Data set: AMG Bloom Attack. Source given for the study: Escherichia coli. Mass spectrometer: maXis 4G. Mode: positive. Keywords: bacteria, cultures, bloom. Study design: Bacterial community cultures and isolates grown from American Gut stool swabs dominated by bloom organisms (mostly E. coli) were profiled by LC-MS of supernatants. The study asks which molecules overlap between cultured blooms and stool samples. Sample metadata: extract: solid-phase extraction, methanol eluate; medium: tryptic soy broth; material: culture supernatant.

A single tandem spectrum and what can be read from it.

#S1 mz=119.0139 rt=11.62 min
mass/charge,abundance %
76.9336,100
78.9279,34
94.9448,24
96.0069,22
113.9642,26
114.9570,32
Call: Reads as inorganic or metal-containing ion. Estimated probability 0.80.
